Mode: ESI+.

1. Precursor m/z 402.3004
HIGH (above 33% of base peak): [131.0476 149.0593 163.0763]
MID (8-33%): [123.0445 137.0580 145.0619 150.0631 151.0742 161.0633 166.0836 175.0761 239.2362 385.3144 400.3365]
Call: Tentative composition C25H40NO3+. Retention 436 s.

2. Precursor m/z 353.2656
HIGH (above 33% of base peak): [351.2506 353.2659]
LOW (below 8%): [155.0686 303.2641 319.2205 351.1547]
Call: Tentative composition C19H38NaO4+. A better scan would help confirm this. Retention 464 s.

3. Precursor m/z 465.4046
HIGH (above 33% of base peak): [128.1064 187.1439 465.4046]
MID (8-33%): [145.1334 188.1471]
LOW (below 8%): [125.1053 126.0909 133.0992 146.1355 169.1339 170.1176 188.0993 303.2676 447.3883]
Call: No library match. Formula candidates: C28H53N2O3+ (score 0.83, explains 69%). The first would be C28H52N2O3 as [M+H]+. Assuming C28H53N2O3+: fragment formulas: 187.1439 C9H19N2O2+, 169.1339 C9H17N2O+, 145.1334 C7H17N2O+, 128.1064 C7H14NO+. Retention 405 s.

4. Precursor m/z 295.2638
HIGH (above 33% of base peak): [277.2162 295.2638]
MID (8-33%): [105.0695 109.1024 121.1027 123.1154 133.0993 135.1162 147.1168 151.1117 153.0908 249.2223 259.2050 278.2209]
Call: The ion is C19H35O2+. A better scan would help confirm this. Retention 450 s.

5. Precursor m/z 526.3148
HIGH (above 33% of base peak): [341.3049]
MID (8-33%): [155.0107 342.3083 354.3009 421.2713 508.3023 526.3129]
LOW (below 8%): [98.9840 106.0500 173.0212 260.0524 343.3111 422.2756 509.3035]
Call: Likely the lipid LPS 18:0 (C24H48NO9P, [M+H]+). (p = 0.75). Retention 462 s.
Peaks:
98.9840 H4O4P+
106.0500 C3H8NO3+
155.0107 C3H8O5P+
173.0212 C3H10O6P+
341.3049 C21H41O3+
354.3009 C21H40NO3+
421.2713 C21H42O6P+
508.3023 C24H47NO8P+ (loss of H2O)
526.3129 C24H49NO9P+ (precursor)

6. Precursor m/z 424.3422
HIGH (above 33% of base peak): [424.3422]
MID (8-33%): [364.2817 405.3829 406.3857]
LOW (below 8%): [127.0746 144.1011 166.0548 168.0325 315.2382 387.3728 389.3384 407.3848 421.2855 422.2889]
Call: Tentative composition C25H46NO4+. Retention 440 s.

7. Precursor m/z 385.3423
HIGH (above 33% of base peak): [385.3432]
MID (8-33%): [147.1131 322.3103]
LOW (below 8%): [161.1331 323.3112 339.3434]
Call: Tentative composition C22H45N2O3+. (p = 0.68). Retention 398 s.
Peaks:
147.1131 C6H15N2O2+
161.1331 C12H17+
322.3103 C21H40NO+ (loss of CH5NO2)
385.3432 C22H45N2O3+ (precursor)

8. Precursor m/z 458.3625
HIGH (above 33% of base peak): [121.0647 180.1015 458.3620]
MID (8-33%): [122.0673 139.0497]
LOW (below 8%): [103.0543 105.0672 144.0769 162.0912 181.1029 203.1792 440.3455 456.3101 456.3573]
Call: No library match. Formula: undetermined. Low-mass fragments fit 139.0497 C6H7N2O2+, 103.0543 C8H7+. Retention 446 s.

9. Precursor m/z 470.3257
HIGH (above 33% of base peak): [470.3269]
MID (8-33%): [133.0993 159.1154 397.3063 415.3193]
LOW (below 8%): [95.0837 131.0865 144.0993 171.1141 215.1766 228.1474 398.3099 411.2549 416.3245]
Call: Tentative composition C29H44NO4+. A better scan would help confirm this. Retention 428 s.

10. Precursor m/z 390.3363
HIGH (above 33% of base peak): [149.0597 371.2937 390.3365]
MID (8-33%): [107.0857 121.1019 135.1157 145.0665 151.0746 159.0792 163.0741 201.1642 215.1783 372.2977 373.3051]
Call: Tentative composition C25H44NO2+. (p = 0.76). Retention 452 s.
Peaks:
107.0857 C8H11+
121.1019 C9H13+
135.1157 C10H15+
149.0597 C9H9O2+
151.0746 C9H11O2+
159.0792 C11H11O+
163.0741 C10H11O2+
201.1642 C15H21+
215.1783 C16H23+
390.3365 C25H44NO2+ (precursor)

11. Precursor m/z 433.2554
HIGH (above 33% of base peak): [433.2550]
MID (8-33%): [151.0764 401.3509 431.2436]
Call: Tentative composition C23H38NaO6+. A better scan would help confirm this. Retention 406 s.

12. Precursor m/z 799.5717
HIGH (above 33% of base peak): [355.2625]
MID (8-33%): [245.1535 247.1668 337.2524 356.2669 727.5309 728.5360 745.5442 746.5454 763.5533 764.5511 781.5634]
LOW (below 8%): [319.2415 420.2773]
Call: Tentatively CC(CCC(=O)OC1CCC2(C)C(C1)CC(O)C1C2CC(O)C2(C)C(C(C)CCC(=O)O)CCC12)C1CCC2C3C(O)CC4CC(O)CCC4(C)C3CC(O)C12C or a related isomer (C48H78O9, [M+H]+). (p = 0.52). Retention 435 s.
Peaks:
245.1535 C16H21O2+
319.2415 C24H31+
337.2524 C24H33O+
355.2625 C24H35O2+
727.5309 C48H71O5+ (loss of H8O4)
745.5442 C48H73O6+ (loss of 3 H2O)
763.5533 C48H75O7+ (loss of 2 H2O)
781.5634 C48H77O8+ (loss of H2O)
Candidates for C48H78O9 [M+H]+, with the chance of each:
CC(CCC(=O)OC1CCC2(C)C(C1)CC(O)C1C2CC(O)C2(C)C(C(C)CCC(=O)O)CCC12)C1CCC2C3C(O)CC4CC(O)CCC4(C)C3CC(O)C12C, p=0.29
CC(CCC(=O)OC(=O)CCC(C)C1CCC2C3C(O)CC4CC(O)CCC4(C)C3CC(O)C12C)C1CCC2C3C(O)CC4CC(O)CCC4(C)C3CC(O)C12C, p=0.07
something else, p=0.64

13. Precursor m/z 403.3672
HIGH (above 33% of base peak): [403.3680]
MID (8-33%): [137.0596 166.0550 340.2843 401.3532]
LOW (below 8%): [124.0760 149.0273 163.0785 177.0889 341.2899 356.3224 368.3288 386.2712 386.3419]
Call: Tentative composition C26H47N2O+. A better scan would help confirm this. Retention 462 s.

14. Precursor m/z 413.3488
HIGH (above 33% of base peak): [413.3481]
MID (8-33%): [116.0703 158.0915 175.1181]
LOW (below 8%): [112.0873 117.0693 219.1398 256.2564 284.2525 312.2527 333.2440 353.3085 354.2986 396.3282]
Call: Tentatively C16:0 N-Acyl Arginine, CCCCCCCCCCCCCCCC(=O)NC(CCCN=C(N)N)C(=O)O or a related isomer (C22H44N4O3, [M+H]+). Class: Carboxylic acids and derivatives. (p = 0.58). Retention 393 s.
Peaks:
112.0873 C5H10N3+
116.0703 C5H10NO2+
117.0693 C9H9+
158.0915 C6H12N3O2+
175.1181 C6H15N4O2+
312.2527 C18H34NO3+
354.2986 C21H40NO3+ (loss of CH5N3)
413.3481 C22H45N4O3+ (precursor)
Candidates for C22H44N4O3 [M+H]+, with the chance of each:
C16:0 N-Acyl Arginine, CCCCCCCCCCCCCCCC(=O)NC(CCCN=C(N)N)C(=O)O, p=0.21
something else, p=0.79

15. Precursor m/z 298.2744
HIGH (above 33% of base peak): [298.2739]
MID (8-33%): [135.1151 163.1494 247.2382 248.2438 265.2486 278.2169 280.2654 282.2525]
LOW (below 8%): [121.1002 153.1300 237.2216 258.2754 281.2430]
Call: The ion is C18H36NO2+. A better scan would help confirm this. Retention 460 s.

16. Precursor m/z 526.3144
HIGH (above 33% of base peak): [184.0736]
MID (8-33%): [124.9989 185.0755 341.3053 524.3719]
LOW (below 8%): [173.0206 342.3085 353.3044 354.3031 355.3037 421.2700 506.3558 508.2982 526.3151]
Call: Likely the lipid LPS 18:0 (C24H48NO9P, [M+H]+). (p = 0.76). Retention 467 s.
Peaks:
124.9989 C2H6O4P+
173.0206 C3H10O6P+
184.0736 C5H15NO4P+
341.3053 C21H41O3+
353.3044 C22H41O3+
421.2700 C21H42O6P+
526.3151 C24H49NO9P+ (precursor)

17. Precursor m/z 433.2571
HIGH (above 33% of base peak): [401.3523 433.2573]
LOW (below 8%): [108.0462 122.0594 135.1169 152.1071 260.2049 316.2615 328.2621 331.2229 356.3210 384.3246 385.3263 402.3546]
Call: Tentative composition C23H38NaO6+. A better scan would help confirm this. Retention 415 s.

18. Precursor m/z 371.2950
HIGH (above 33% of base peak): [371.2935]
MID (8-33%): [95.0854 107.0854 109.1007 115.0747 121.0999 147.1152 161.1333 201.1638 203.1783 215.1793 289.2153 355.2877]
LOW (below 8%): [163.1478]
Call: C25H39O2+; most likely C25H42O4 as [M+H-2H2O]+. No structure assigned. Class: Steroids and steroid derivatives. (p = 0.70). Retention 454 s.
Peaks:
95.0854 C7H11+
107.0854 C8H11+
109.1007 C8H13+
115.0747 C6H11O2+
121.0999 C9H13+
161.1333 C12H17+
163.1478 C12H19+
201.1638 C15H21+
203.1783 C15H23+
215.1793 C16H23+
289.2153 C19H29O2+ (loss of C6H10)
371.2935 C25H39O2+ (precursor)
Candidates, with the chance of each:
COC(=O)CCC(C)C1CCC2C3CCC4CC(O)CCC4(C)C3C(O)CC12C as [M+H-2H2O]+, p=0.06
COC(=O)CCC(C)C1CCC2C3CC(O)C4CC(O)CCC4(C)C3CCC12C as [M+H-2H2O]+, p=0.05
COC(=O)CCC(C)C1CCC2C3C(O)CC4CC(O)CCC4(C)C3CCC12C as [M+H-2H2O]+, p=0.05
COC(=O)CCC(C)C1CCC2C3CCC4C=CCCC4(C)C3CC(O)C12C as [M+H-H2O]+, p=0.04
COC(=O)CCC(C)C1CCC2C3CCC4C=CCCC4(C)C3C=CC12C as [M+H]+, p=0.03
something else, p=0.77

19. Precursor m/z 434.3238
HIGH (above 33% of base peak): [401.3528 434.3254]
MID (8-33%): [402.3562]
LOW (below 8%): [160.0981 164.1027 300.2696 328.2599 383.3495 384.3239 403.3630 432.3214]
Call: The ion is C24H45NNaO4+. This ion alone may not settle the call. Retention 461 s.

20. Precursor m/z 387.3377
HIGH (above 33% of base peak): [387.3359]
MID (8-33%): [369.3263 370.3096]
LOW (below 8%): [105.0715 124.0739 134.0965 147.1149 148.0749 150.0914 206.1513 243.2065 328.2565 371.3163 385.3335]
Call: C25H43N2O+; most likely C25H42N2O as [M+H]+. No structure assigned. (p = 0.74). Retention 435 s.
Peaks:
134.0965 C9H12N+
148.0749 C9H10NO+
150.0914 C9H12NO+
369.3263 C25H41N2+ (loss of H2O)
370.3096 C25H40NO+ (loss of NH3)
371.3163 C25H41NO+•

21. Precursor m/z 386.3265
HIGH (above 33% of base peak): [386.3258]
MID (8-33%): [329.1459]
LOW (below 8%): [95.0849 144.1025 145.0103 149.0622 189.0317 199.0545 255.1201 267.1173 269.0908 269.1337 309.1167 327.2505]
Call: Tentative composition C22H44NO4+. Retention 412 s.

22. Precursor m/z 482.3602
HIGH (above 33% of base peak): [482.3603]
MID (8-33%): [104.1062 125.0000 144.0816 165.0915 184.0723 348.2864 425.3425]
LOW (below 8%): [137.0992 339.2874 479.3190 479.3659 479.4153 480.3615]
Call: C24H53NO6P+; most likely C24H52NO6P as [M+H]+. No structure assigned. Class: Glycerophospholipids. (p = 0.86). Retention 430 s.
Peaks:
104.1062 C5H14NO+
125.0000 C2H6O4P+
144.0816 C10H10N+
165.0915 C10H13O2+
184.0723 C5H15NO4P+
339.2874 C21H39O3+
482.3603 C24H53NO6P+ (precursor)

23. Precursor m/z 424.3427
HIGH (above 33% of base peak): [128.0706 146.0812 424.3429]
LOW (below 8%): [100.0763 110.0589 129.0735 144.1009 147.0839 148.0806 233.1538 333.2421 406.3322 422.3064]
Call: Tentative composition C25H46NO4+. (p = 0.81). Retention 409 s.
Peaks:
100.0763 C5H10NO+
110.0589 C6H8NO+
128.0706 C6H10NO2+
146.0812 C6H12NO3+
406.3322 C25H44NO3+ (loss of H2O)
424.3429 C25H46NO4+ (precursor)

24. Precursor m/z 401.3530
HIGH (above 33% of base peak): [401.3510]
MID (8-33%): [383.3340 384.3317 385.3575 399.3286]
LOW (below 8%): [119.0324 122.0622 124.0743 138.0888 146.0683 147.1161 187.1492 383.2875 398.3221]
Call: Tentative composition C26H45N2O+. This ion alone may not settle the call. Retention 403 s.

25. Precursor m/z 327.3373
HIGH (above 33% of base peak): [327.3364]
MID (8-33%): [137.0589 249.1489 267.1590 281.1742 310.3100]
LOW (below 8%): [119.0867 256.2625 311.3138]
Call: C20H43N2O+; most likely C20H42N2O as [M+H]+. No structure assigned. Retention 398 s.

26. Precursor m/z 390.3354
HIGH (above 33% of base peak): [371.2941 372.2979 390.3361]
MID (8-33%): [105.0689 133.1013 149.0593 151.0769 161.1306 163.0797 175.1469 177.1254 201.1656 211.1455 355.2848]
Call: Tentative composition C25H44NO2+. A better scan would help confirm this. Retention 454 s.

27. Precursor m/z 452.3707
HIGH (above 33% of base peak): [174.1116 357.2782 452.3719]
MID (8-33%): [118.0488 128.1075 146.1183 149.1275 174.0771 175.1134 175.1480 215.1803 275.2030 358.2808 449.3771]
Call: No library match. Formula candidates: C27H50NO4+ (score 0.20, explains 48%). Low-mass fragments fit 149.1275 C6H17N2O2+, 146.1183 C7H16NO2+, 128.1075 C7H14NO+, 118.0488 C4H8NO3+. Retention 455 s.

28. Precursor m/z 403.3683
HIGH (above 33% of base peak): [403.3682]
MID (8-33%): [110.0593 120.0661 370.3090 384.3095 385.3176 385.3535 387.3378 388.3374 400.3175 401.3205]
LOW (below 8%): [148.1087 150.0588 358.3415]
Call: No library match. Formula: undetermined. Low-mass fragments fit 120.0661 C4H10NO3+. Retention 399 s.

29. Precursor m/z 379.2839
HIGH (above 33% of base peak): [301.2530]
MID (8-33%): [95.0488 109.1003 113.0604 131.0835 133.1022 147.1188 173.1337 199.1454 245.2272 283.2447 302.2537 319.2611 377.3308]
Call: C23H39O4+; most likely C23H38O4 as [M+H]+. No structure assigned. (p = 0.71). Retention 437 s.
Peaks:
95.0488 C6H7O+
109.1003 C8H13+
113.0604 C6H9O2+
245.2272 C18H29+
301.2530 C21H33O+ (loss of C2H6O3)
319.2611 C21H35O2+ (loss of C2H4O2)

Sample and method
Organism: Homo sapiens
MS platform: maXis
Study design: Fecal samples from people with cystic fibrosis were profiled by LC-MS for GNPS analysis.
Run details: material: feces; clinical group: cystic fibrosis
Study: CF Fecal study
